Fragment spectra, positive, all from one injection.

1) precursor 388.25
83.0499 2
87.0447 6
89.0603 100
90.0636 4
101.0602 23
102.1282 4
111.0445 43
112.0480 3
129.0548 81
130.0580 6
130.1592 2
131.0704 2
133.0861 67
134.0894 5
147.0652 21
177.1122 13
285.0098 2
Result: Low-mass fragments fit 129.0548 C6H9O3+, 111.0445 C6H7O2+, 101.0602 C5H9O2+, 89.0603 C4H9O2+, 87.0447 C4H7O2+. Often a marker: 89.0603 (polyethylene glycol unit); isomers are possible. Formula: undetermined. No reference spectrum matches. RT = 4916 s

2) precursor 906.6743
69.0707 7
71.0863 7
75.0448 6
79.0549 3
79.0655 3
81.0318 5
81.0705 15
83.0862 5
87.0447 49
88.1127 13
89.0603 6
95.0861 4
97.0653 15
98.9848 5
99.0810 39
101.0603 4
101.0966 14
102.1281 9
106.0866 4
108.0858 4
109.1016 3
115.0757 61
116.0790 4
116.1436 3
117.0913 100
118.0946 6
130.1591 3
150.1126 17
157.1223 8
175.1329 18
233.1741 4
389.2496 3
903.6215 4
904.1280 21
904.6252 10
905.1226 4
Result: Low-mass fragments fit 150.1126 C6H16NO3+, 117.0913 C6H13O2+, 115.0757 C6H11O2+, 102.1281 C6H16N+, 101.0966 C6H13O+, 99.0810 C6H11O+, 97.0653 C6H9O+, 89.0603 C4H9O2+, 88.1127 C5H14N+, 87.0447 C4H7O2+, 83.0862 C6H11+, 81.0705 C6H9+, 75.0448 C3H7O2+, 71.0863 C5H11+, 69.0707 C5H9+. Formula: undetermined. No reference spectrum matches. RT = 4913 s

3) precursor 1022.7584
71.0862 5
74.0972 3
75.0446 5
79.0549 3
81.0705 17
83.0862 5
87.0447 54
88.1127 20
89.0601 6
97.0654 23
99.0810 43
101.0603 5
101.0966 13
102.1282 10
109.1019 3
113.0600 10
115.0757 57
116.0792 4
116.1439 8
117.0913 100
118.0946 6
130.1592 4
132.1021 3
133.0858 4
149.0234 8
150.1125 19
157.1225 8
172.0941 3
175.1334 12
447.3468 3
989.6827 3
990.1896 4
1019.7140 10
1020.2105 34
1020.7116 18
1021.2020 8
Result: Low-mass fragments fit 117.0913 C6H13O2+, 116.1439 C7H18N+, 115.0757 C6H11O2+, 113.0600 C6H9O2+, 102.1282 C6H16N+, 101.0966 C6H13O+, 99.0810 C6H11O+, 97.0654 C6H9O+, 89.0601 C4H9O2+, 88.1127 C5H14N+, 87.0447 C4H7O2+, 83.0862 C6H11+, 81.0705 C6H9+, 75.0446 C3H7O2+. Formula: undetermined. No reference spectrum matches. RT = 4914 s

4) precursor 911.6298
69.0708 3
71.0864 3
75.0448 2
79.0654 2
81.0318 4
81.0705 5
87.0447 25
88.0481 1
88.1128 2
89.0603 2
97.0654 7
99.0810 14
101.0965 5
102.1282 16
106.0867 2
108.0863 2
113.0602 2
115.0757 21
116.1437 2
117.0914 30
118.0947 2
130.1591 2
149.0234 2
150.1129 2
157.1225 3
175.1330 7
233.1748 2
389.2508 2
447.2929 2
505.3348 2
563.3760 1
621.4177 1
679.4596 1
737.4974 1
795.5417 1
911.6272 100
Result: Low-mass fragments fit 150.1129 C6H16NO3+, 130.1591 C8H20N+, 117.0914 C6H13O2+, 116.1437 C7H18N+, 115.0757 C6H11O2+, 113.0602 C6H9O2+, 106.0867 C4H12NO2+, 102.1282 C6H16N+, 101.0965 C6H13O+, 99.0810 C6H11O+, 97.0654 C6H9O+, 89.0603 C4H9O2+, 88.1128 C5H14N+, 87.0447 C4H7O2+, 81.0705 C6H9+, 75.0448 C3H7O2+, 71.0864 C5H11+, 69.0708 C5H9+. Formula: undetermined. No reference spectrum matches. RT = 4932 s

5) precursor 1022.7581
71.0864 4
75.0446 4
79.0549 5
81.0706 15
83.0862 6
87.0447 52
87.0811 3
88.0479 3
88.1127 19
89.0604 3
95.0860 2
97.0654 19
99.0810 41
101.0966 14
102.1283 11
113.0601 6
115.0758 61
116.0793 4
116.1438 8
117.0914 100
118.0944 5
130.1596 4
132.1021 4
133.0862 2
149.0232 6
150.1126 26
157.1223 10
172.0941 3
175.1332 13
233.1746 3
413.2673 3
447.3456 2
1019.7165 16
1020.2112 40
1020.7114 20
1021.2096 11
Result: Low-mass fragments fit 150.1126 C6H16NO3+, 117.0914 C6H13O2+, 116.1438 C7H18N+, 115.0758 C6H11O2+, 113.0601 C6H9O2+, 102.1283 C6H16N+, 101.0966 C6H13O+, 99.0810 C6H11O+, 97.0654 C6H9O+, 88.1127 C5H14N+, 87.0447 C4H7O2+, 83.0862 C6H11+, 81.0706 C6H9+, 79.0549 C6H7+. Formula: undetermined. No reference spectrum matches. RT = 4932 s

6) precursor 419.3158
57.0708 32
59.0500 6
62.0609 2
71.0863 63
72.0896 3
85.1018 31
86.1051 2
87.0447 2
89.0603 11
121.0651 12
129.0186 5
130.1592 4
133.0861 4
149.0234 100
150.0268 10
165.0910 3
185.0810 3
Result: Low-mass fragments fit 121.0651 C8H9O+, 89.0603 C4H9O2+, 85.1018 C6H13+, 71.0863 C5H11+, 59.0500 C3H7O+. Formula: undetermined. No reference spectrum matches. RT = 4915 s

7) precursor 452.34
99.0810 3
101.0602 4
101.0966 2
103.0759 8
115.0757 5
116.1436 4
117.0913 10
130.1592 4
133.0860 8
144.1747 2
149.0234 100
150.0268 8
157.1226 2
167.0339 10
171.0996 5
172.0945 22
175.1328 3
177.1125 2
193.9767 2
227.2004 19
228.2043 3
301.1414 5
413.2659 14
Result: Low-mass fragments fit 117.0913 C6H13O2+, 103.0759 C5H11O2+. Formula: undetermined. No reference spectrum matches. RT = 4927 s

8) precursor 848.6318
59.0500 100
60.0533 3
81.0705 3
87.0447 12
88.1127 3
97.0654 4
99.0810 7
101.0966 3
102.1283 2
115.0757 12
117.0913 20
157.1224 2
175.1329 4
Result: Low-mass fragments fit 117.0913 C6H13O2+, 115.0757 C6H11O2+, 99.0810 C6H11O+, 87.0447 C4H7O2+, 59.0500 C3H7O+. Formula: undetermined. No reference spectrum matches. RT = 4914 s

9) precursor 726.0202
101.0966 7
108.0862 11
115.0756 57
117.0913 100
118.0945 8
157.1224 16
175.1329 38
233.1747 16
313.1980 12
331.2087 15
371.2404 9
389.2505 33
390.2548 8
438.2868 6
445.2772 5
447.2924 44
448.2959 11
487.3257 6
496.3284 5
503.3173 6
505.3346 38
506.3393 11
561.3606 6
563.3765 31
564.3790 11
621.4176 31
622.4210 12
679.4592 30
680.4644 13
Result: Low-mass fragments fit 117.0913 C6H13O2+, 115.0756 C6H11O2+, 101.0966 C6H13O+. Formula: undetermined. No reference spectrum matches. RT = 4932 s

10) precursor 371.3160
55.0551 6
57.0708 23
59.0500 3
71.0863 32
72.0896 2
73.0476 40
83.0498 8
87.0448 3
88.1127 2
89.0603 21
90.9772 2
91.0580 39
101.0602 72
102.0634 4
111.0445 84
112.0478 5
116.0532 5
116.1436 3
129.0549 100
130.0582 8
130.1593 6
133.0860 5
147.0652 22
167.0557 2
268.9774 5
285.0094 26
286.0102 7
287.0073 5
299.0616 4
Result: Low-mass fragments fit 130.1593 C8H20N+, 129.0549 C6H9O3+, 111.0445 C6H7O2+, 101.0602 C5H9O2+, 89.0603 C4H9O2+, 83.0498 C5H7O+, 71.0863 C5H11+. Often a marker: 89.0603 (polyethylene glycol unit); isomers are possible. Formula: undetermined. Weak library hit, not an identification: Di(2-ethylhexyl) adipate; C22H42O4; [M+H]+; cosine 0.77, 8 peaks. RT = 4932 s

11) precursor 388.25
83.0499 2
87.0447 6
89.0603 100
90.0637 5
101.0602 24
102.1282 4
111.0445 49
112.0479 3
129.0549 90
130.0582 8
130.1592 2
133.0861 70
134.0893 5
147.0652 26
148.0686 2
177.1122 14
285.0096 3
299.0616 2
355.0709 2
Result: Low-mass fragments fit 129.0549 C6H9O3+, 111.0445 C6H7O2+, 101.0602 C5H9O2+, 89.0603 C4H9O2+, 87.0447 C4H7O2+. Often a marker: 89.0603 (polyethylene glycol unit); isomers are possible. Formula: undetermined. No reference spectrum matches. RT = 4927 s

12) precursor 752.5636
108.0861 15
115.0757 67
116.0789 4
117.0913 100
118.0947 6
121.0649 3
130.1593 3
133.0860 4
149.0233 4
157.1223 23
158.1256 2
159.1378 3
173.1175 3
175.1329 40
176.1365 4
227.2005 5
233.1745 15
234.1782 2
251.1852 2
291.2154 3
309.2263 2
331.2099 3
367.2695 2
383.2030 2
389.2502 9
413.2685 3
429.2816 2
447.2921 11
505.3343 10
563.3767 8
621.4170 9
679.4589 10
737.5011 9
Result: Low-mass fragments fit 117.0913 C6H13O2+, 115.0757 C6H11O2+. Formula: undetermined. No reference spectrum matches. RT = 4914 s

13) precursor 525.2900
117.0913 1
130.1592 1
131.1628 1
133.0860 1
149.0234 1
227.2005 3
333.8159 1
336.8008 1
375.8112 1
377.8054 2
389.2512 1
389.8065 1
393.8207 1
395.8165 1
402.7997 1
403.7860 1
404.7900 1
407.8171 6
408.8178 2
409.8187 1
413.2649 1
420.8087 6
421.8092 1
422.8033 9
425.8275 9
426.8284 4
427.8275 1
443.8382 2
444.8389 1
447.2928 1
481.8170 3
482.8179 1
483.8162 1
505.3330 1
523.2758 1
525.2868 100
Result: Low-mass fragments fit 130.1592 C8H20N+, 117.0913 C6H13O2+. Formula: undetermined. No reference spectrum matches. RT = 4930 s

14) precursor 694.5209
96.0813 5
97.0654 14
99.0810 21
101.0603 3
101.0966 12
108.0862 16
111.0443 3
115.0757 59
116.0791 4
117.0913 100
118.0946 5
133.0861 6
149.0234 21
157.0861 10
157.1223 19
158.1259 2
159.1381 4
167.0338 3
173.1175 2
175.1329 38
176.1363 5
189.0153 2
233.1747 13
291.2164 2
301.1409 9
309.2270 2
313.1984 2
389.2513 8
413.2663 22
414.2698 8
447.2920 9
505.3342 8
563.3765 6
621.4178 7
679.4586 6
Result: Low-mass fragments fit 117.0913 C6H13O2+, 115.0757 C6H11O2+, 101.0966 C6H13O+, 99.0810 C6H11O+, 97.0654 C6H9O+, 96.0813 C6H10N+. Formula: undetermined. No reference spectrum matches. RT = 4922 s

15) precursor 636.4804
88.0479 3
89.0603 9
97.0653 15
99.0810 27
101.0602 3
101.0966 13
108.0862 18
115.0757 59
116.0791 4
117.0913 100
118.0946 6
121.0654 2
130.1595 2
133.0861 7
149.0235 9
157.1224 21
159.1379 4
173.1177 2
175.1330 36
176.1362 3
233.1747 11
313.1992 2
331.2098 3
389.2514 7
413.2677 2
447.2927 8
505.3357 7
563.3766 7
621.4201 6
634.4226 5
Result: Low-mass fragments fit 117.0913 C6H13O2+, 115.0757 C6H11O2+, 101.0966 C6H13O+, 99.0810 C6H11O+, 97.0653 C6H9O+, 89.0603 C4H9O2+. Formula: undetermined. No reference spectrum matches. RT = 4927 s

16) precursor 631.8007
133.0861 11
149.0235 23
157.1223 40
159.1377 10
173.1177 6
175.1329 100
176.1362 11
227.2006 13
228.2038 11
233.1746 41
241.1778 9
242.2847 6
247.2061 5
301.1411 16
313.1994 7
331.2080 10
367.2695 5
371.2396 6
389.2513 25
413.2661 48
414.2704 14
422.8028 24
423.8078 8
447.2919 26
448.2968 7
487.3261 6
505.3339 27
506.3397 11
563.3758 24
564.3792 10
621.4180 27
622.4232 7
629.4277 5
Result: Low-mass fragments fit 173.1177 C9H17O3+. Formula: undetermined. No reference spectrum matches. RT = 4928 s

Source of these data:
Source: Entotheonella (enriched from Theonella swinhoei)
Acquired on: Q Exactive
Title: Theonella swinhoei (yellow chemotype) and Entotheonella enriched cell fractions
